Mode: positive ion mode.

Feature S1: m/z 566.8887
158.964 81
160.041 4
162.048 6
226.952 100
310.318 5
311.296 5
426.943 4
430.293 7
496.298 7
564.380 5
Reads as inorganic or metal-containing ion. Retention time: 663 s.

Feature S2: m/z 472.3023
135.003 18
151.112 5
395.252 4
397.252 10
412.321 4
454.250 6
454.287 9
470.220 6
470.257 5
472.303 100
The ion is C26H43NNaO5+. A better scan would help confirm this. Retention time: 661 s.

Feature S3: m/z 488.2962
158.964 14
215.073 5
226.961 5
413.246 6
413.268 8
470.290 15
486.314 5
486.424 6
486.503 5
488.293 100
Tentative composition C26H43NNaO6+. Retention time: 605 s.

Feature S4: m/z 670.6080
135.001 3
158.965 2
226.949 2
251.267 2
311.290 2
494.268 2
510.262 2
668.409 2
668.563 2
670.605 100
Tentative composition C44H80NO3+. A better scan would help confirm this. Retention time: 690 s.

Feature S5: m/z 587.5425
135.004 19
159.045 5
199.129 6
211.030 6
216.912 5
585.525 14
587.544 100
Reads as inorganic or metal-containing ion. A better scan would help confirm this. Retention time: 639 s.

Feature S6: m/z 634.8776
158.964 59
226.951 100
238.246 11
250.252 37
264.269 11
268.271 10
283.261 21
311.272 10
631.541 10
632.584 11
Reads as inorganic or metal-containing ion. A better scan would help confirm this. Retention time: 663 s.

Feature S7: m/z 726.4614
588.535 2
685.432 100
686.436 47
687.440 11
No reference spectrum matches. Ranked ion formulas (unconfirmed): C35H68NO14+ (score 0.22, explains 93%). Retention time: 596 s.

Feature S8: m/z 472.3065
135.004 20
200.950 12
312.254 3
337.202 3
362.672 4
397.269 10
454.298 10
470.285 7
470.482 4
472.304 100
Tentative composition C26H43NNaO5+. A better scan would help confirm this. Retention time: 632 s.

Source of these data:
Source given for the study: animalia
MS platform: maXis
Preparation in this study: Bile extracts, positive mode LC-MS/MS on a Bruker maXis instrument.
Method: positive mode LC-MS/MS, maXis
Material: bile
Dataset: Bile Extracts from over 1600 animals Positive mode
